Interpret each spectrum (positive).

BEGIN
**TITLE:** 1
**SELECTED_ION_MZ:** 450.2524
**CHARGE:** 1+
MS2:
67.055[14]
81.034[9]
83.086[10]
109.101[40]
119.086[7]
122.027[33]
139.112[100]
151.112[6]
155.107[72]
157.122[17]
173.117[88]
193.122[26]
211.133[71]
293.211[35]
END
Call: Ion C21H40NO7S+, likely [M+H]+ of C21H39NO7S; structure open. Retention time: 472 s.
Peaks:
  67.055 C5H7+
  81.034 C5H5O+
  83.086 C6H11+
  109.101 C8H13+
  119.086 C9H11+
  122.027 C3H8NO2S+
  139.112 C9H15O+
  151.112 C10H15O+
  155.107 C9H15O2+
  157.122 C9H17O2+
  173.117 C9H17O3+
  193.122 C12H17O2+
  211.133 C12H19O3+
  293.211 C18H29O3+

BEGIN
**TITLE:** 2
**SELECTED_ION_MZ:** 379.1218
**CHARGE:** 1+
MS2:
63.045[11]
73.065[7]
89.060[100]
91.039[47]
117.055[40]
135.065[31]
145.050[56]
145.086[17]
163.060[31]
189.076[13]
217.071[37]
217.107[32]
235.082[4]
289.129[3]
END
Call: [M+H]+ of C15H22O11; best candidate, uncertain: CC(O)C(=O)OC(C)C(=O)OC(C)C(=O)OC(C)C(=O)OC(C)C(=O)O. Retention time: 478 s.
Possible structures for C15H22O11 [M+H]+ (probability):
  CC(O)C(=O)OC(C)C(=O)OC(C)C(=O)OC(C)C(=O)OC(C)C(=O)O 53%
  something else 47%
Peaks:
  63.045 C2H7O2+
  73.065 C4H9O+
  89.060 C4H9O2+
  91.039 C3H7O3+
  117.055 C5H9O3+
  135.065 C5H11O4+
  145.050 C6H9O4+
  145.086 C7H13O3+
  163.060 C6H11O5+
  189.076 C8H13O5+
  217.071 C9H13O6+
  217.107 C10H17O5+
  235.082 C9H15O7+

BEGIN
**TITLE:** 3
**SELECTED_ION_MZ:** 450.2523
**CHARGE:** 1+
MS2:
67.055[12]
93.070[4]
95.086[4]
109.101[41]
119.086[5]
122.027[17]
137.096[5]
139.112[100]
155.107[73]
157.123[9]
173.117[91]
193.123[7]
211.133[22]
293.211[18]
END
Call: Ion C21H40NO7S+, likely [M+H]+ of C21H39NO7S; structure open. Retention time: 478 s.
Peaks:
  67.055 C5H7+
  93.070 C7H9+
  95.086 C7H11+
  109.101 C8H13+
  119.086 C9H11+
  122.027 C3H8NO2S+
  137.096 C9H13O+
  139.112 C9H15O+
  155.107 C9H15O2+
  157.123 C9H17O2+
  173.117 C9H17O3+
  193.123 C12H17O2+
  211.133 C12H19O3+
  293.211 C18H29O3+

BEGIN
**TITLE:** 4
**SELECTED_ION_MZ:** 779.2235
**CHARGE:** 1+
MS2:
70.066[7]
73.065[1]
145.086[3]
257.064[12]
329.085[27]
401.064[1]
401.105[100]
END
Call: Ion formula probably C30H44NaO22+. Retention time: 479 s.
Peaks:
  257.064 C9H14NaO7+
  329.085 C12H18NaO9+
  401.105 C15H22NaO11+

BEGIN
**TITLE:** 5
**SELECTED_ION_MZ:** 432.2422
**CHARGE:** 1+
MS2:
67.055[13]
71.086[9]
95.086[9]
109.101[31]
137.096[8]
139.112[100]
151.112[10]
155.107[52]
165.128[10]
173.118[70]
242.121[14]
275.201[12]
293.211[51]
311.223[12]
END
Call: Ion formula probably C21H38NO6S+. Another ion of the same compound would help confirm this. Retention time: 481 s.
Peaks:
  67.055 C5H7+
  71.086 C5H11+
  95.086 C7H11+
  109.101 C8H13+
  137.096 C9H13O+
  139.112 C9H15O+
  151.112 C10H15O+
  155.107 C9H15O2+
  165.128 C11H17O+
  173.118 C9H17O3+
  242.121 C12H20NO2S+
  275.201 C18H27O2+
  293.211 C18H29O3+
  311.223 C18H31O4+

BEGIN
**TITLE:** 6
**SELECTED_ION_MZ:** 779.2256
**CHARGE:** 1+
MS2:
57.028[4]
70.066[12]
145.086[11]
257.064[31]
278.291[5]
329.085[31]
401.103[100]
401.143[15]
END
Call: Low-mass fragments fit 145.086 C7H13O3+, 70.066 C4H8N+. No formula scored well. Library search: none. Retention time: 482 s.

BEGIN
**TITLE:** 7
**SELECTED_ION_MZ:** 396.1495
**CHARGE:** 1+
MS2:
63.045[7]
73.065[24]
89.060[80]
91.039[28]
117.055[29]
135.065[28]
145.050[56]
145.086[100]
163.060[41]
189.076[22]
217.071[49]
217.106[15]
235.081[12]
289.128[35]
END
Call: [M+NH4]+ of C15H22O11; best candidate, uncertain: CC(O)C(=O)OC(C)C(=O)OC(C)C(=O)OC(C)C(=O)OC(C)C(=O)O. Retention time: 482 s.
Possible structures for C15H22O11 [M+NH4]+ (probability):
  CC(O)C(=O)OC(C)C(=O)OC(C)C(=O)OC(C)C(=O)OC(C)C(=O)O 64%
  something else 36%
Peaks:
  63.045 C2H7O2+
  73.065 C4H9O+
  89.060 C4H9O2+
  91.039 C3H7O3+
  117.055 C5H9O3+
  135.065 C5H11O4+
  145.050 C6H9O4+
  145.086 C7H13O3+
  163.060 C6H11O5+
  189.076 C8H13O5+
  217.071 C9H13O6+
  235.081 C9H15O7+
  289.128 C13H21O7+

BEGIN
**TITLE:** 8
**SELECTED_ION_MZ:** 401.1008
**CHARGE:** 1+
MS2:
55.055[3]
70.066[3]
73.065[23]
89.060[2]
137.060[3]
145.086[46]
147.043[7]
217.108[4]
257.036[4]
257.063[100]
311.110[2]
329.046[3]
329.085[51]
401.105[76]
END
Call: Low-mass fragments fit 145.086 C7H13O3+, 73.065 C4H9O+. No formula scored well. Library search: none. Retention time: 483 s.

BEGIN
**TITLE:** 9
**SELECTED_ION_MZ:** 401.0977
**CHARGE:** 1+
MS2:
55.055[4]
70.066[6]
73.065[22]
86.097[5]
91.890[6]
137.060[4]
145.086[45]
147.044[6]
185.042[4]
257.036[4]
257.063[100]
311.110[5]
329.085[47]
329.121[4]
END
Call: Low-mass fragments fit 145.086 C7H13O3+, 86.097 C5H12N+, 73.065 C4H9O+, 70.066 C4H8N+. No formula scored well. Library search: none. Retention time: 483 s.

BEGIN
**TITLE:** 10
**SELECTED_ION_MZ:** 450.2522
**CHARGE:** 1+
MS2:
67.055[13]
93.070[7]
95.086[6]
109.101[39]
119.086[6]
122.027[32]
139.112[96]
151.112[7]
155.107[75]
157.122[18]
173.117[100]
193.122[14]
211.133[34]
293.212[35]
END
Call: Ion C21H40NO7S+, likely [M+H]+ of C21H39NO7S; structure open. Retention time: 484 s.
Peaks:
  67.055 C5H7+
  93.070 C7H9+
  95.086 C7H11+
  109.101 C8H13+
  119.086 C9H11+
  122.027 C3H8NO2S+
  139.112 C9H15O+
  151.112 C10H15O+
  155.107 C9H15O2+
  157.122 C9H17O2+
  173.117 C9H17O3+
  193.122 C12H17O2+
  211.133 C12H19O3+
  293.212 C18H29O3+

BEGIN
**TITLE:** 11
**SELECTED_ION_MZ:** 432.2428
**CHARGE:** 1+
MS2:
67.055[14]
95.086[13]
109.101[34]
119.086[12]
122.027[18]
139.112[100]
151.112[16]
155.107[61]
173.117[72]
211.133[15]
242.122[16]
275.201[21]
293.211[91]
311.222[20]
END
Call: Ion formula probably C21H38NO6S+. Another ion of the same compound would help confirm this. Retention time: 486 s.
Peaks:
  67.055 C5H7+
  95.086 C7H11+
  109.101 C8H13+
  119.086 C9H11+
  122.027 C3H8NO2S+
  139.112 C9H15O+
  151.112 C10H15O+
  155.107 C9H15O2+
  173.117 C9H17O3+
  211.133 C12H19O3+
  242.122 C12H20NO2S+
  275.201 C18H27O2+
  293.211 C18H29O3+
  311.222 C18H31O4+

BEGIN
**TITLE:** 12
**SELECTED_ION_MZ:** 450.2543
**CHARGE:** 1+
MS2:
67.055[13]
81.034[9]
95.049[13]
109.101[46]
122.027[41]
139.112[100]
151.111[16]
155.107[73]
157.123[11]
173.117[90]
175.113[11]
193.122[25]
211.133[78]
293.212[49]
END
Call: Ion C21H40NO7S+, likely [M+H]+ of C21H39NO7S; structure open. Retention time: 489 s.
Peaks:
  67.055 C5H7+
  81.034 C5H5O+
  95.049 C6H7O+
  109.101 C8H13+
  122.027 C3H8NO2S+
  139.112 C9H15O+
  151.111 C10H15O+
  155.107 C9H15O2+
  157.123 C9H17O2+
  173.117 C9H17O3+
  175.113 C12H15O+
  193.122 C12H17O2+
  211.133 C12H19O3+
  293.212 C18H29O3+

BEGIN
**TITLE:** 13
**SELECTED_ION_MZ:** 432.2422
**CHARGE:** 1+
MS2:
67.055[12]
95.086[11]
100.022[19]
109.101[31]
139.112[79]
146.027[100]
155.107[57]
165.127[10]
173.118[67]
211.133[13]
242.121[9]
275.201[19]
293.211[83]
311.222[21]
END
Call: Ion formula probably C21H38NO6S+. Another ion of the same compound would help confirm this. Retention time: 492 s.
Peaks:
  67.055 C5H7+
  95.086 C7H11+
  100.022 C4H6NS+
  109.101 C8H13+
  139.112 C9H15O+
  146.027 C5H8NO2S+
  155.107 C9H15O2+
  165.127 C11H17O+
  173.118 C9H17O3+
  211.133 C12H19O3+
  242.121 C12H20NO2S+
  275.201 C18H27O2+
  293.211 C18H29O3+
  311.222 C18H31O4+

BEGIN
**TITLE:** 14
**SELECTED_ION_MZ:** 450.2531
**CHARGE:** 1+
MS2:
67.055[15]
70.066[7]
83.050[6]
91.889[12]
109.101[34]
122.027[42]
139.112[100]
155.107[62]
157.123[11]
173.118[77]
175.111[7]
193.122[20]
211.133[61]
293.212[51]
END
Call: Ion C21H40NO7S+, likely [M+H]+ of C21H39NO7S; structure open. Retention time: 494 s.
Peaks:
  67.055 C5H7+
  70.066 C4H8N+
  83.050 C5H7O+
  109.101 C8H13+
  122.027 C3H8NO2S+
  139.112 C9H15O+
  155.107 C9H15O2+
  157.123 C9H17O2+
  173.118 C9H17O3+
  175.111 C12H15O+
  193.122 C12H17O2+
  211.133 C12H19O3+
  293.212 C18H29O3+

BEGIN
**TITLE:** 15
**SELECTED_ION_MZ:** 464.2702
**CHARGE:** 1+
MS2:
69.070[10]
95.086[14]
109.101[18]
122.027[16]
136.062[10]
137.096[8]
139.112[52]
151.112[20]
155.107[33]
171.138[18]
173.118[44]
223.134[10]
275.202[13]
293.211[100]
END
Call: Low-mass fragments fit 173.118 C9H17O3+, 171.138 C10H19O2+, 155.107 C9H15O2+, 151.112 C10H15O+, 139.112 C9H15O+, 137.096 C9H13O+, 136.062 C5H6N5+, 109.101 C8H13+, 95.086 C7H11+, 69.070 C5H9+. No formula scored well. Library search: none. Retention time: 494 s.

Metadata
Organism: Bacteroides thetaiotaomicron
Instrument: Q Exactive
Study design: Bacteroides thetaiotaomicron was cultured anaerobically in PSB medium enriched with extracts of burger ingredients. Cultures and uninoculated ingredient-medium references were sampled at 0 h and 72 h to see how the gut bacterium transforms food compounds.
Treatment: Pickles extract
Extract: C18 SPE, methanol-water (1:1)
Time: 72 h
Method: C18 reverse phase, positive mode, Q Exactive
Strain: VPI-5482
Medium: PSB
Study: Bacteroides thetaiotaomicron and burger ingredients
